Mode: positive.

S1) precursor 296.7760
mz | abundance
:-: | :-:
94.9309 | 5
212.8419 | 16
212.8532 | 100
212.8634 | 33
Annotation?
Likely inorganic or metal-containing ion. Elutes at 0.4 min.

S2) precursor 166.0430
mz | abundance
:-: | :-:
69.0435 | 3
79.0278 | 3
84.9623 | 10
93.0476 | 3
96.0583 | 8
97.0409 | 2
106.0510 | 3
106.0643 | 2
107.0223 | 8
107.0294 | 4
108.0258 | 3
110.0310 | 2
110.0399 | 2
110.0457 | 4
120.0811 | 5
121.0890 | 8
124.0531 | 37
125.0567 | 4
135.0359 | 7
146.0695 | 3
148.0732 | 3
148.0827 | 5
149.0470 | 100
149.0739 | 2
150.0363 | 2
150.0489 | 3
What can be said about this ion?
Likely siloxane background ion. Elutes at 0.7 min.

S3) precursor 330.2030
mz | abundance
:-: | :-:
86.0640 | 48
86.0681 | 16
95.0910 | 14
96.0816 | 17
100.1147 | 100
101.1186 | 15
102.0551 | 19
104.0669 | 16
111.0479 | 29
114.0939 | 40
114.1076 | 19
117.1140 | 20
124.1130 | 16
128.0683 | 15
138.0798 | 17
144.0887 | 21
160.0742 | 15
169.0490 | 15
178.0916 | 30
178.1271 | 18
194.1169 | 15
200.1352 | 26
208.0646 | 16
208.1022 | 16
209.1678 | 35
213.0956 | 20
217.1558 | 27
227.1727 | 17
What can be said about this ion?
Tentative composition C18H29NNaO3+. Much of the strong signal is not assigned to this ion. Elutes at 2.6 min.

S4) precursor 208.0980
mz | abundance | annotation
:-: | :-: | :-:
79.0605 | 9 | 
84.9612 | 100 | 
91.0549 | 13 | C7H7+
92.0562 | 5 | 
94.0650 | 7 | C6H8N+
94.0714 | 9 | 
107.0851 | 6 | C8H11+
117.0613 | 7 | 
118.0674 | 7 | 
121.0918 | 5 | 
123.0689 | 35 | 
123.0784 | 12 | 
124.0755 | 45 | C7H10NO+
125.0889 | 8 | 
126.0547 | 7 | C6H8NO2+
127.0718 | 5 | 
146.0951 | 5 | C10H12N+
149.0252 | 5 | 
152.0708 | 80 | C8H10NO2+
153.0788 | 23 | 
154.0884 | 9 | 
160.0798 | 9 | 
163.0485 | 6 | 
164.0710 | 48 | C9H10NO2+
178.0784 | 7 | 
178.0880 | 24 | C10H12NO2+
190.1625 | 9 | 
191.0762 | 5 | 
Annotation?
Tentative composition C11H14NO3+. Elutes at 3.5 min.
Chance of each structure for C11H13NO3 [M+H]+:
Toloxatone, Cc1cccc(N2CC(CO)OC2=O)c1, p=0.24
not listed, p=0.76

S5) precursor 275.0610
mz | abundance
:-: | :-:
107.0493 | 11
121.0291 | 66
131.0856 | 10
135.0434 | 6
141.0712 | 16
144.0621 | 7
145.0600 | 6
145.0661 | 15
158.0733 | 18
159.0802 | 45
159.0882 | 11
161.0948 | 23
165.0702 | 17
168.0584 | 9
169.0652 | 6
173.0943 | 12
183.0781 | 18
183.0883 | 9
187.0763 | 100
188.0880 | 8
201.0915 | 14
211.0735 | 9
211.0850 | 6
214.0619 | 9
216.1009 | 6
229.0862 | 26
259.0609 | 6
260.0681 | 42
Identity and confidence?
Likely calcium adduct ion: CaC13H15O4+. Elutes at 4.6 min.

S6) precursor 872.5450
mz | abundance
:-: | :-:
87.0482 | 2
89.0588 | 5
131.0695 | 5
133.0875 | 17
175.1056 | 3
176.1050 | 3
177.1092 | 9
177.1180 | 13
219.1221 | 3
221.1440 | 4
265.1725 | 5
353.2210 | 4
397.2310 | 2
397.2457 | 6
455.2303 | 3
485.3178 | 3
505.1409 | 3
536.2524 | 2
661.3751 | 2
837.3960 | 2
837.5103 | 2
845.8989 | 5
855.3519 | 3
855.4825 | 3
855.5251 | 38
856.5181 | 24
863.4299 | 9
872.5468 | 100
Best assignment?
Tentative composition C38H82NO20+. Elutes at 5.3 min.

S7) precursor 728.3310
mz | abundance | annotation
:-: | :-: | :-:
110.0721 | 5 | C5H8N3+
156.0766 | 25 | C6H10N3O2+
157.0819 | 1 | 
203.0813 | 1 | 
319.1409 | 1 | 
341.1258 | 1 | 
353.1815 | 1 | 
358.1496 | 1 | 
376.1618 | 16 | C17H22N5O5+
377.1589 | 1 | 
377.1748 | 1 | 
402.1404 | 1 | 
410.2092 | 1 | 
493.2222 | 1 | 
521.2161 | 2 | 
522.2167 | 1 | 
700.3428 | 1 | 
710.3301 | 4 | C38H44N7O7+
711.3333 | 2 | 
728.3398 | 100 | C38H46N7O8+ (precursor)
What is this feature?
Tentative composition C38H46N7O8+. Elutes at 6.3 min.

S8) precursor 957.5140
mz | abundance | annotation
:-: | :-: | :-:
129.0537 | 2 | 
147.0665 | 4 | C6H11O4+
163.0600 | 3 | 
305.0868 | 2 | 
309.1188 | 3 | 
339.2680 | 3 | 
379.2997 | 6 | C27H39O+
407.3308 | 10 | C29H43O+
408.3358 | 2 | 
409.3490 | 3 | 
419.3298 | 25 | C30H43O+
420.3337 | 6 | 
425.3432 | 3 | 
437.3406 | 100 | C30H45O2+
438.3441 | 26 | 
455.3513 | 75 | C30H47O3+
456.3548 | 20 | 
473.3624 | 21 | C30H49O4+
474.3665 | 6 | 
595.3627 | 10 | C36H51O7+
596.3681 | 3 | 
613.3737 | 17 | 
614.3762 | 4 | 
631.3843 | 14 | 
632.3877 | 5 | 
649.3950 | 4 | 
811.4470 | 18 | C42H67O15+
812.4516 | 6 | 
Which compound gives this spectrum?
Likely formula C48H76O19 ([M+H]+, ion C48H77O19+). Elutes at 6.5 min.

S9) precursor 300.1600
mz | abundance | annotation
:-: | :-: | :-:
107.0503 | 24 | C7H7O+
128.0612 | 2 | 
129.0763 | 3 | 
135.0806 | 100 | C9H11O+
136.0869 | 12 | 
166.1210 | 2 | 
172.0769 | 39 | C11H10NO+
173.0799 | 3 | 
200.0868 | 3 | 
254.1518 | 3 | 
Which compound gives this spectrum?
Tentative composition C18H22NO3+. Elutes at 7.0 min.
Chance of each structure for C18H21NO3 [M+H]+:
2-[(4-ethoxyphenyl)methylamino]-3-phenylpropanoic acid, CCOc1ccc(CNC(Cc2ccccc2)C(=O)O)cc1, p=0.13
CCOc1ccc(CNCCc2ccc3c(c2)OCO3)cc1, p=0.06
CC(Cc1ccc(O)cc1)NC(Cc1ccccc1)C(=O)O (in silico), p=0.06
not listed, p=0.75

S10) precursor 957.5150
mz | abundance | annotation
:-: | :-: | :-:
129.0599 | 3 | 
163.0601 | 7 | C6H11O5+
261.1856 | 6 | C17H25O2+
339.0906 | 4 | C12H19O11+
419.3361 | 7 | C23H47O6+
423.3857 | 4 | 
437.3448 | 46 | 
438.3363 | 6 | 
438.3555 | 3 | 
455.3531 | 100 | C30H47O3+
456.3572 | 29 | 
457.3649 | 4 | C30H49O3+
473.3606 | 4 | 
595.3727 | 9 | C29H55O12+
596.3741 | 7 | 
599.3957 | 2 | 
613.3755 | 21 | 
614.3694 | 3 | 
614.3959 | 6 | 
631.3795 | 6 | C36H55O9+
632.3755 | 3 | 
649.4043 | 5 | C29H61O15+
677.3358 | 3 | 
706.3290 | 5 | 
806.3322 | 3 | 
811.4373 | 7 | C38H67O18+
811.4701 | 3 | 
812.4543 | 6 | 
Which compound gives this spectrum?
Likely formula C48H76O19 ([M+H]+, ion C48H77O19+). Elutes at 7.1 min.

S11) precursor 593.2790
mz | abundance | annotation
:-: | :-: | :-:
118.0656 | 8 | C8H8N+
120.0815 | 6 | C8H10N+
146.0605 | 83 | C9H8NO+
147.0636 | 4 | 
175.0894 | 6 | C7H15N2OS+
182.0816 | 5 | C9H12NO3+
182.1544 | 20 | C11H20NO+
193.0986 | 3 | 
203.0817 | 100 | C11H11N2O2+
204.0849 | 8 | 
210.1488 | 44 | C12H20NO2+
211.1503 | 3 | 
239.1021 | 3 | 
265.0862 | 3 | 
282.1132 | 14 | 
283.1141 | 2 | 
293.1300 | 7 | 
321.1260 | 2 | 
327.1347 | 12 | 
329.2228 | 3 | 
339.1343 | 8 | 
355.2021 | 13 | 
356.2073 | 2 | 
366.1500 | 3 | 
384.1568 | 9 | 
412.2256 | 3 | 
Which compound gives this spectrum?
Likely formula C32H37N3O5S ([M+NH4]+, ion C32H41N4O5S+). Elutes at 7.7 min.

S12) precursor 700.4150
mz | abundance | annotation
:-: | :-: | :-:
87.0468 | 10 | 
89.0597 | 34 | C4H9O2+
89.0647 | 11 | 
105.0735 | 8 | 
121.0647 | 26 | C8H9O+
131.0727 | 7 | 
131.0893 | 16 | 
133.0847 | 100 | C6H13O3+
175.0979 | 19 | C8H15O4+
175.1080 | 8 | 
177.1161 | 43 | 
221.1382 | 16 | C10H21O5+
223.1127 | 18 | C16H15O+
225.1249 | 10 | 
235.1355 | 9 | 
265.1628 | 10 | C12H25O6+
269.1530 | 45 | C18H21O2+
269.1647 | 18 | 
297.1655 | 7 | C23H21+
309.2075 | 9 | C18H29O4+
353.2261 | 7 | C27H29+
406.2477 | 7 | 
445.2625 | 7 | C19H41O11+
579.3369 | 17 | C28H51O12+
683.3948 | 59 | 
683.4275 | 10 | 
684.3965 | 13 | 
700.4089 | 62 | C32H62NO15+ (precursor)
Annotation?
Tentative composition C32H62NO15+. The call may need more than this one scan. Elutes at 8.5 min.

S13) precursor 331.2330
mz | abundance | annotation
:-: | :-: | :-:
81.0771 | 4 | 
91.0568 | 11 | 
95.0871 | 3 | 
110.1095 | 7 | 
117.0684 | 8 | C9H9+
119.0869 | 100 | C9H11+
147.1241 | 6 | C5H15N4O+
161.1376 | 4 | 
163.1481 | 4 | 
175.1536 | 3 | 
188.1475 | 2 | 
191.1704 | 4 | 
209.1439 | 2 | 
212.2365 | 12 | C14H30N+
230.1649 | 2 | 
231.1519 | 3 | 
259.1375 | 2 | 
271.1884 | 3 | 
273.1004 | 2 | 
291.1777 | 9 | 
What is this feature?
Tentative composition C15H31N4O4+. The call may need more than this one scan. Elutes at 8.8 min.

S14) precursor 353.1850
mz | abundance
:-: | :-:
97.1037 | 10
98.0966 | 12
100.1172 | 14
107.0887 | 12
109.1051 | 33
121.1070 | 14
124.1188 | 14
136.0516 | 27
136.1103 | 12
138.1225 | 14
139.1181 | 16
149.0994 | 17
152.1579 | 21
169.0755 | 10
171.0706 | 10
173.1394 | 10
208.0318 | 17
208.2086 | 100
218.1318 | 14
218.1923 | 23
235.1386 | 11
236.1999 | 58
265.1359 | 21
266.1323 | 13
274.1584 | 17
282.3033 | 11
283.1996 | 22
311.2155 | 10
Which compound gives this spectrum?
Tentative composition C21H25N2O3+. This scan alone may not settle the call. Much of the strong signal is not assigned to this ion. Elutes at 9.2 min.

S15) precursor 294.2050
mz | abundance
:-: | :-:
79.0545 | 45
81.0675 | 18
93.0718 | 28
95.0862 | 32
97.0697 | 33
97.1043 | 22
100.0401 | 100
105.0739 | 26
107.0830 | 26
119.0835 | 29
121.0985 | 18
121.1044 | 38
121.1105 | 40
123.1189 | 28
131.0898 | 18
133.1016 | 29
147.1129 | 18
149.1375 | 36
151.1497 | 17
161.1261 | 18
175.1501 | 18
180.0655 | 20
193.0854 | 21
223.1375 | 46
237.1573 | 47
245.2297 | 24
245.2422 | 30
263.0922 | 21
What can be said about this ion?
Tentative composition C17H28NO3+. Elutes at 9.3 min.

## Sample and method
Source given for the study: cover crops
Preparation in this study: Root exudates analyzed by UPLC coupled to Xevo G2-XS Q-TOF mass spectrometer in fast DDA mode.
Material: root exudate
Data set: CoverCrop RootExudates LCMS/MS DDA
Repository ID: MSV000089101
